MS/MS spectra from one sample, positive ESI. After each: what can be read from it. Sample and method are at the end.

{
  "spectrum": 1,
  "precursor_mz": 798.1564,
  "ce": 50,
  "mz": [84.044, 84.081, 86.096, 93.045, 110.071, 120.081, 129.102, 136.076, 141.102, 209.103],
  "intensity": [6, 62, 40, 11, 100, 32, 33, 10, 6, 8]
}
Fragments with one fitting formula: 141.102 C7H13N2O+, 136.076 C8H10NO+, 129.102 C6H13N2O+, 120.081 C8H10N+, 110.071 C5H8N3+, 93.045 C5H5N2+, 86.096 C5H12N+, 84.081 C5H10N+, 84.044 C4H6NO+. Often a marker: 120.081 (phenylalanine immonium), 110.071 (histidine immonium), 86.096 (leucine or isoleucine immonium); isomers are possible. The spectrum may be mixed. Eluted at 1002 s.

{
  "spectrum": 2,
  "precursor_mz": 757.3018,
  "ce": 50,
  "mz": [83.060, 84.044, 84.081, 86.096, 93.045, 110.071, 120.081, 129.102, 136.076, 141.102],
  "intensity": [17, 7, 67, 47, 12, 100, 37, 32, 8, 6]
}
Fragments with one fitting formula: 141.102 C7H13N2O+, 136.076 C8H10NO+, 129.102 C6H13N2O+, 120.081 C8H10N+, 110.071 C5H8N3+, 93.045 C5H5N2+, 86.096 C5H12N+, 84.081 C5H10N+, 84.044 C4H6NO+, 83.060 C4H7N2+. Often a marker: 120.081 (phenylalanine immonium), 110.071 (histidine immonium), 86.096 (leucine or isoleucine immonium); isomers are possible. The spectrum may be mixed. Eluted at 1002 s.

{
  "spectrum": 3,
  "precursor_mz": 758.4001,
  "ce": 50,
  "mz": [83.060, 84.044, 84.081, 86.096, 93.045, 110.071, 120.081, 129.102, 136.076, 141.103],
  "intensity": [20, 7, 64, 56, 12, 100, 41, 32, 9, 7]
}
Fragments with one fitting formula: 136.076 C8H10NO+, 129.102 C6H13N2O+, 120.081 C8H10N+, 110.071 C5H8N3+, 93.045 C5H5N2+, 86.096 C5H12N+, 84.081 C5H10N+, 84.044 C4H6NO+, 83.060 C4H7N2+. Often a marker: 120.081 (phenylalanine immonium), 110.071 (histidine immonium), 86.096 (leucine or isoleucine immonium); isomers are possible. The spectrum may be mixed. Eluted at 1002 s.

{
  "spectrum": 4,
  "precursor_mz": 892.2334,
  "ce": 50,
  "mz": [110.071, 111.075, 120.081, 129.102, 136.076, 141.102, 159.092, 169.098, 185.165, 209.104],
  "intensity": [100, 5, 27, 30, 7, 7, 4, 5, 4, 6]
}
Fragments with one fitting formula: 141.102 C7H13N2O+, 136.076 C8H10NO+, 129.102 C6H13N2O+, 120.081 C8H10N+, 110.071 C5H8N3+. Often a marker: 120.081 (phenylalanine immonium), 110.071 (histidine immonium); isomers are possible. The spectrum may be mixed. Eluted at 1002 s.

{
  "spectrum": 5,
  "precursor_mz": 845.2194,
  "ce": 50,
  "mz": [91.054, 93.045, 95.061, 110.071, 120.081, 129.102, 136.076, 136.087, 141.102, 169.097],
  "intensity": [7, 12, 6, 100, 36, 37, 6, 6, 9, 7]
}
Fragments with one fitting formula: 169.097 C8H13N2O2+, 141.102 C7H13N2O+, 129.102 C6H13N2O+, 120.081 C8H10N+, 110.071 C5H8N3+, 95.061 C5H7N2+, 93.045 C5H5N2+, 91.054 C7H7+. Often a marker: 120.081 (phenylalanine immonium), 110.071 (histidine immonium); isomers are possible. The spectrum may be mixed. Eluted at 1002 s.

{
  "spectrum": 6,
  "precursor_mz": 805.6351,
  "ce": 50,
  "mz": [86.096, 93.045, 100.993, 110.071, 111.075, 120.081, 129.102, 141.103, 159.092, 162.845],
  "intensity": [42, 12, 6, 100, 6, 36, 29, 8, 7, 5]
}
Fragments with one fitting formula: 141.103 C7H13N2O+, 129.102 C6H13N2O+, 120.081 C8H10N+, 110.071 C5H8N3+, 93.045 C5H5N2+, 86.096 C5H12N+. Often a marker: 120.081 (phenylalanine immonium), 110.071 (histidine immonium), 86.096 (leucine or isoleucine immonium); isomers are possible. Eluted at 1002 s.

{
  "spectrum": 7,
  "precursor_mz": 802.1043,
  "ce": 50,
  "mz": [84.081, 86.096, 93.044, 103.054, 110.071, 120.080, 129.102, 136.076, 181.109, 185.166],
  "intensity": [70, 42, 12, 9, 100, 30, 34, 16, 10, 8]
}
Fragments with one fitting formula: 136.076 C8H10NO+, 129.102 C6H13N2O+, 120.080 C8H10N+, 110.071 C5H8N3+, 103.054 C8H7+, 93.044 C5H5N2+, 86.096 C5H12N+, 84.081 C5H10N+. Often a marker: 136.076 (tyrosine immonium), 120.080 (phenylalanine immonium), 110.071 (histidine immonium); isomers are possible. The spectrum may be mixed. Eluted at 1002 s.

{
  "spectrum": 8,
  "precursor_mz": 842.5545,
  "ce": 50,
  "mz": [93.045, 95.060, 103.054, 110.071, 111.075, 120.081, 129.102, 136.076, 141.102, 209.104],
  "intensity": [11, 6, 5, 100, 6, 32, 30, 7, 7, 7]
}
Fragments with one fitting formula: 141.102 C7H13N2O+, 136.076 C8H10NO+, 129.102 C6H13N2O+, 120.081 C8H10N+, 110.071 C5H8N3+, 95.060 C5H7N2+, 93.045 C5H5N2+. Often a marker: 120.081 (phenylalanine immonium), 110.071 (histidine immonium); isomers are possible. The spectrum may be mixed. Eluted at 1003 s.

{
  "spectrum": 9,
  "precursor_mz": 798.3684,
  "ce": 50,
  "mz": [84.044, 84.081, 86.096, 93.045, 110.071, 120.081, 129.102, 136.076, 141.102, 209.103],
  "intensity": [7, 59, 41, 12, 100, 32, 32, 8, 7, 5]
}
Fragments with one fitting formula: 141.102 C7H13N2O+, 136.076 C8H10NO+, 129.102 C6H13N2O+, 120.081 C8H10N+, 110.071 C5H8N3+, 93.045 C5H5N2+, 86.096 C5H12N+, 84.081 C5H10N+, 84.044 C4H6NO+. Often a marker: 120.081 (phenylalanine immonium), 110.071 (histidine immonium), 86.096 (leucine or isoleucine immonium); isomers are possible. The spectrum may be mixed. Eluted at 1003 s.

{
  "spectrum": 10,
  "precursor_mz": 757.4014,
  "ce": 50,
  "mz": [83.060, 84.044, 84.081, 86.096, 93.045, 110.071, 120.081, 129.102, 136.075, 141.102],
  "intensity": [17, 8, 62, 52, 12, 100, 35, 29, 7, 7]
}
Fragments with one fitting formula: 141.102 C7H13N2O+, 136.075 C8H10NO+, 129.102 C6H13N2O+, 120.081 C8H10N+, 110.071 C5H8N3+, 93.045 C5H5N2+, 86.096 C5H12N+, 84.081 C5H10N+, 84.044 C4H6NO+, 83.060 C4H7N2+. Often a marker: 120.081 (phenylalanine immonium), 110.071 (histidine immonium), 86.096 (leucine or isoleucine immonium); isomers are possible. The spectrum may be mixed. Eluted at 1003 s.

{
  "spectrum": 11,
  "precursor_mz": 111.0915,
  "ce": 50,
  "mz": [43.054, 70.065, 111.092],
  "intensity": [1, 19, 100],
  "ann": ["C3H7+ (loss of C3H4N2)", "C4H8N+ (loss of C2H3N)", "C6H11N2+ (precursor)"]
}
Ion formula C6H11N2+; adduct and structure open. This scan alone may not settle the call. (p = 0.97) The spectrum may be mixed. Eluted at 1003 s.

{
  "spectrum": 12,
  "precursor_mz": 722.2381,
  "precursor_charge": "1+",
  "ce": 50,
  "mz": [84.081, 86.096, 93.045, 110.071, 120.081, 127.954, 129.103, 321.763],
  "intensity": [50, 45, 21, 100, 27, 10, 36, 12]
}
Fragments with one fitting formula: 129.103 C6H13N2O+, 120.081 C8H10N+, 110.071 C5H8N3+, 93.045 C5H5N2+, 86.096 C5H12N+, 84.081 C5H10N+. Often a marker: 120.081 (phenylalanine immonium), 110.071 (histidine immonium), 86.096 (leucine or isoleucine immonium); isomers are possible. The spectrum may be mixed. Eluted at 1003 s.

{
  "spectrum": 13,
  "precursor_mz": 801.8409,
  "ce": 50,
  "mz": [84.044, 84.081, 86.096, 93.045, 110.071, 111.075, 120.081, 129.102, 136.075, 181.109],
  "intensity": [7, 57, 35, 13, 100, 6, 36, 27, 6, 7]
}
Fragments with one fitting formula: 136.075 C8H10NO+, 129.102 C6H13N2O+, 120.081 C8H10N+, 110.071 C5H8N3+, 93.045 C5H5N2+, 86.096 C5H12N+, 84.081 C5H10N+, 84.044 C4H6NO+. Often a marker: 120.081 (phenylalanine immonium), 110.071 (histidine immonium), 86.096 (leucine or isoleucine immonium); isomers are possible. The spectrum may be mixed. Eluted at 1003 s.

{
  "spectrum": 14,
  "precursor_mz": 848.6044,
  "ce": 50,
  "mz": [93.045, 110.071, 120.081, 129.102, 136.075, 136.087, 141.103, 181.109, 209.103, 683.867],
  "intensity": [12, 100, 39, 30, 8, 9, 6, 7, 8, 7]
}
Fragments with one fitting formula: 136.087 C7H10N3+, 136.075 C8H10NO+, 129.102 C6H13N2O+, 120.081 C8H10N+, 110.071 C5H8N3+, 93.045 C5H5N2+. Often a marker: 120.081 (phenylalanine immonium), 110.071 (histidine immonium); isomers are possible. Eluted at 1003 s.

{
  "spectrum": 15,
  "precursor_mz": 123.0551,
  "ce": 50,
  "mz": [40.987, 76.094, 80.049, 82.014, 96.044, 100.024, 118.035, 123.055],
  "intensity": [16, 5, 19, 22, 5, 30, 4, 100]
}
Ion formula C6H7N2O+; adduct and structure open. Eluted at 1003 s.

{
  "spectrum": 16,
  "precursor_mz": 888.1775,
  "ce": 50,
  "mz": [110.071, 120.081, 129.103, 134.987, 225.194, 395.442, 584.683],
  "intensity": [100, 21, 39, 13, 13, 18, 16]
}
Fragments with one fitting formula: 120.081 C8H10N+, 110.071 C5H8N3+. Often a marker: 120.081 (phenylalanine immonium), 110.071 (histidine immonium); isomers are possible. Eluted at 1003 s.

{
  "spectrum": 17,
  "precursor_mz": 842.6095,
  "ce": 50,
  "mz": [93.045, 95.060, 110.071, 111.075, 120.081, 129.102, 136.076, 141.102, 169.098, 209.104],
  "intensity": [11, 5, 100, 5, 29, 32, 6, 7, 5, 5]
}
Fragments with one fitting formula: 141.102 C7H13N2O+, 136.076 C8H10NO+, 129.102 C6H13N2O+, 120.081 C8H10N+, 110.071 C5H8N3+, 93.045 C5H5N2+. Often a marker: 120.081 (phenylalanine immonium), 110.071 (histidine immonium); isomers are possible. The spectrum may be mixed. Eluted at 1004 s.

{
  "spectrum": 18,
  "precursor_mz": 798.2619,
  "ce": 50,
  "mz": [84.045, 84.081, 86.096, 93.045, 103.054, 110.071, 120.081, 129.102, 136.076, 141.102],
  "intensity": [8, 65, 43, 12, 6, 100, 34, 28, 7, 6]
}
Fragments with one fitting formula: 141.102 C7H13N2O+, 136.076 C8H10NO+, 129.102 C6H13N2O+, 120.081 C8H10N+, 110.071 C5H8N3+, 103.054 C8H7+, 93.045 C5H5N2+, 86.096 C5H12N+, 84.081 C5H10N+, 84.045 C4H6NO+. Often a marker: 120.081 (phenylalanine immonium), 110.071 (histidine immonium), 86.096 (leucine or isoleucine immonium); isomers are possible. The spectrum may be mixed. Eluted at 1004 s.

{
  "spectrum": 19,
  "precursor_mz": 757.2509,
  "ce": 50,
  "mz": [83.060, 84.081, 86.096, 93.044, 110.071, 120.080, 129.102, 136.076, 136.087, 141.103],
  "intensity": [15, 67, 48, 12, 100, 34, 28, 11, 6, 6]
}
Fragments with one fitting formula: 141.103 C7H13N2O+, 136.076 C8H10NO+, 129.102 C6H13N2O+, 120.080 C8H10N+, 110.071 C5H8N3+, 93.044 C5H5N2+, 86.096 C5H12N+, 84.081 C5H10N+, 83.060 C4H7N2+. Often a marker: 120.080 (phenylalanine immonium), 110.071 (histidine immonium), 86.096 (leucine or isoleucine immonium); isomers are possible. The spectrum may be mixed. Eluted at 1004 s.

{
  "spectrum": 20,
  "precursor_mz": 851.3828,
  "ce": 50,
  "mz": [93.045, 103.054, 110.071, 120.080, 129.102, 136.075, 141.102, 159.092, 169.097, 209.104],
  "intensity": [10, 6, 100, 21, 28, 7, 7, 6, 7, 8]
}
Fragments with one fitting formula: 169.097 C8H13N2O2+, 159.092 C10H11N2+, 141.102 C7H13N2O+, 136.075 C8H10NO+, 129.102 C6H13N2O+, 120.080 C8H10N+, 110.071 C5H8N3+, 103.054 C8H7+, 93.045 C5H5N2+. Often a marker: 120.080 (phenylalanine immonium), 110.071 (histidine immonium); isomers are possible. The spectrum may be mixed. Eluted at 1004 s.

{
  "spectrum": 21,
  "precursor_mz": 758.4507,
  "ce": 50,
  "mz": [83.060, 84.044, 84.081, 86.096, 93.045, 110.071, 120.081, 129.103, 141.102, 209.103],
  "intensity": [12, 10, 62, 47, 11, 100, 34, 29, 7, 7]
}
Fragments with one fitting formula: 141.102 C7H13N2O+, 129.103 C6H13N2O+, 120.081 C8H10N+, 110.071 C5H8N3+, 93.045 C5H5N2+, 86.096 C5H12N+, 84.081 C5H10N+, 84.044 C4H6NO+, 83.060 C4H7N2+. Often a marker: 120.081 (phenylalanine immonium), 110.071 (histidine immonium), 86.096 (leucine or isoleucine immonium); isomers are possible. The spectrum may be mixed. Eluted at 1004 s.

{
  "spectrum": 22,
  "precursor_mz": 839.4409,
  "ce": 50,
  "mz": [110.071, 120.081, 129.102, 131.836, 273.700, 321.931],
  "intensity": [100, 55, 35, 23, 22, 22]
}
Fragments with one fitting formula: 129.102 C6H13N2O+, 120.081 C8H10N+, 110.071 C5H8N3+. Often a marker: 120.081 (phenylalanine immonium), 110.071 (histidine immonium); isomers are possible. The spectrum may be mixed. Eluted at 1004 s.

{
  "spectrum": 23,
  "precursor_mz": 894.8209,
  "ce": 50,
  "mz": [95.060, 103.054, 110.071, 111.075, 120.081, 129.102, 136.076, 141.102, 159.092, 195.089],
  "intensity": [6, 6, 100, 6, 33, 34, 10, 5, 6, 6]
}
Fragments with one fitting formula: 159.092 C10H11N2+, 136.076 C8H10NO+, 129.102 C6H13N2O+, 120.081 C8H10N+, 110.071 C5H8N3+, 103.054 C8H7+, 95.060 C5H7N2+. Often a marker: 120.081 (phenylalanine immonium), 110.071 (histidine immonium); isomers are possible. The spectrum may be mixed. Eluted at 1004 s.

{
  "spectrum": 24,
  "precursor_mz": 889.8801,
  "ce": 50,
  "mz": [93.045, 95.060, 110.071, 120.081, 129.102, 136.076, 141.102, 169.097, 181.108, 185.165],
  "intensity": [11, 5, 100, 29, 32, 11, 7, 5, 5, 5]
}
Fragments with one fitting formula: 141.102 C7H13N2O+, 136.076 C8H10NO+, 129.102 C6H13N2O+, 120.081 C8H10N+, 110.071 C5H8N3+, 95.060 C5H7N2+, 93.045 C5H5N2+. Often a marker: 120.081 (phenylalanine immonium), 110.071 (histidine immonium); isomers are possible. The spectrum may be mixed. Eluted at 1004 s.

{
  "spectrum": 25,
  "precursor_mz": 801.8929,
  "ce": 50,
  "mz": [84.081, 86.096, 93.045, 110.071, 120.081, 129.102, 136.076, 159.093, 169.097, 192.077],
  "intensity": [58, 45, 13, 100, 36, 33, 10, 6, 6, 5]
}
Fragments with one fitting formula: 169.097 C8H13N2O2+, 136.076 C8H10NO+, 129.102 C6H13N2O+, 120.081 C8H10N+, 110.071 C5H8N3+, 93.045 C5H5N2+, 86.096 C5H12N+, 84.081 C5H10N+. Often a marker: 120.081 (phenylalanine immonium), 110.071 (histidine immonium), 86.096 (leucine or isoleucine immonium); isomers are possible. The spectrum may be mixed. Eluted at 1004 s.

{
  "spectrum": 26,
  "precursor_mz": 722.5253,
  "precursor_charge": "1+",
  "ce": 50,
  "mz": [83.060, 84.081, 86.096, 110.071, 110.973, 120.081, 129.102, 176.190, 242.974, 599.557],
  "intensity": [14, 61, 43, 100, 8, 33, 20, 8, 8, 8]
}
Fragments with one fitting formula: 129.102 C6H13N2O+, 120.081 C8H10N+, 110.071 C5H8N3+, 86.096 C5H12N+, 84.081 C5H10N+, 83.060 C4H7N2+. Often a marker: 120.081 (phenylalanine immonium), 110.071 (histidine immonium), 86.096 (leucine or isoleucine immonium); isomers are possible. The spectrum may be mixed. Eluted at 1004 s.

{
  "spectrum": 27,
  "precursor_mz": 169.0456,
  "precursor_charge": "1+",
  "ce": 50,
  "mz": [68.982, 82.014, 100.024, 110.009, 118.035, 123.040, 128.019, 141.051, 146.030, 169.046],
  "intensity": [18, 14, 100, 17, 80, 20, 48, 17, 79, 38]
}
Reads as magnesium adduct ion (MgC5H9N2O3+). (p = 0.91). Eluted at 1005 s.

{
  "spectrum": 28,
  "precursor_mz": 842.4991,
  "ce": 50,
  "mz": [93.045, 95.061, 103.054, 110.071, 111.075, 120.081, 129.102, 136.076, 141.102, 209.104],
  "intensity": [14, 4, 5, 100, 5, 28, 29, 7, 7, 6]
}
Likely multiply charged ion. This ion alone may not settle the call. (p = 0.90) The spectrum may be mixed. Eluted at 1005 s.

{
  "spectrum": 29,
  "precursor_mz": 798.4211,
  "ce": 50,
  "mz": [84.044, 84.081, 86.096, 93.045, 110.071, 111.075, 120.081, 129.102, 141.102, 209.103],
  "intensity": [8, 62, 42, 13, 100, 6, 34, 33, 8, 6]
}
Fragments with one fitting formula: 141.102 C7H13N2O+, 129.102 C6H13N2O+, 120.081 C8H10N+, 110.071 C5H8N3+, 93.045 C5H5N2+, 86.096 C5H12N+, 84.081 C5H10N+, 84.044 C4H6NO+. Often a marker: 120.081 (phenylalanine immonium), 110.071 (histidine immonium), 86.096 (leucine or isoleucine immonium); isomers are possible. The spectrum may be mixed. Eluted at 1005 s.

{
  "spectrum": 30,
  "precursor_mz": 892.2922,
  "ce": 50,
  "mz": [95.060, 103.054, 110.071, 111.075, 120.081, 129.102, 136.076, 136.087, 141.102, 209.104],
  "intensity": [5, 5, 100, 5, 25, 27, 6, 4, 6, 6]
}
Fragments with one fitting formula: 141.102 C7H13N2O+, 136.076 C8H10NO+, 129.102 C6H13N2O+, 120.081 C8H10N+, 110.071 C5H8N3+. Often a marker: 120.081 (phenylalanine immonium), 110.071 (histidine immonium); isomers are possible. The spectrum may be mixed. Eluted at 1005 s.

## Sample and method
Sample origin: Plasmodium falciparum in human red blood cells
Acquired on: Thermo Orbitrap Exploris 240
Health: infected
Time: 12 h
Strain: PfD7-GFP
Material: red blood cells
Dose: 41 µM
Sample: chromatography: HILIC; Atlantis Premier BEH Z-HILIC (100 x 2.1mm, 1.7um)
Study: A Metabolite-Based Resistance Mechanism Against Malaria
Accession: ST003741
